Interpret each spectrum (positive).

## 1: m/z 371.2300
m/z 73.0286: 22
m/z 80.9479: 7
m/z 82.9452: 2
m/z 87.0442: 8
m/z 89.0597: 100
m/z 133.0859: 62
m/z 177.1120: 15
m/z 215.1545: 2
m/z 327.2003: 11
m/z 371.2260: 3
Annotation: Likely Octaethylene glycol, OCCOCCOCCOCCOCCOCCOCCOCCO or a close isomer (C16H34O9, [M+H]+). Confidence 0.77. RT 222 s.
Possible structures for C16H34O9 [M+H]+ (probability): Octaethylene glycol, OCCOCCOCCOCCOCCOCCOCCOCCO 0.46; not listed 0.54
Assigned peaks: 73.0286 C3H5O2+; 87.0442 C4H7O2+; 89.0597 C4H9O2+; 133.0859 C6H13O3+; 177.1120 C8H17O4+ (loss of C8H18O5); 327.2003 C14H31O8+ (loss of C2H4O); 371.2260 C16H35O9+ (precursor)

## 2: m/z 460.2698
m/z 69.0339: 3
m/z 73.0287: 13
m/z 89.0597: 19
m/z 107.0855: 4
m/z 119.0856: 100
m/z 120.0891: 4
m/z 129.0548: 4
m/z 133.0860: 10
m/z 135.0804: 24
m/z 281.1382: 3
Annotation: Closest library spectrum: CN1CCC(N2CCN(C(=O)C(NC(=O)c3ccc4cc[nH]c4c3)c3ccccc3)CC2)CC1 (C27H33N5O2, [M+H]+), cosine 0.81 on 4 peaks; too weak to name it. Tentative formulas, best first: C26H38NO6+ (92% of fragment height). Low-mass fragments fit 119.0856 C9H11+, 89.0597 C4H9O2+, 73.0287 C3H5O2+. Often a marker: 89.0597 (polyethylene glycol unit); isomers are possible. RT 222 s.

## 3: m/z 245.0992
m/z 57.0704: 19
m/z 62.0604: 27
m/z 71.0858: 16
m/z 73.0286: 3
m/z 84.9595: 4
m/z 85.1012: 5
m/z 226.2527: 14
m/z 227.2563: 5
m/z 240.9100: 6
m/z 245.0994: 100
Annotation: The ion is C9H18NaO6+. Another ion of the same compound would help confirm this. RT 222 s.

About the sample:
Source given for the study: environmental samples
Acquired on: Q Exactive
Preparation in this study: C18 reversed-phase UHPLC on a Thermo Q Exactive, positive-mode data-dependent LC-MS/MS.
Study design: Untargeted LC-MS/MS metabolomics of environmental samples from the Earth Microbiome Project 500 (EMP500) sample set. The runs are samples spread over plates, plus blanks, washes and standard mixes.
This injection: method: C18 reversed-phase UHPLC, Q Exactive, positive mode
Dataset: EMP 500 Metabolomics
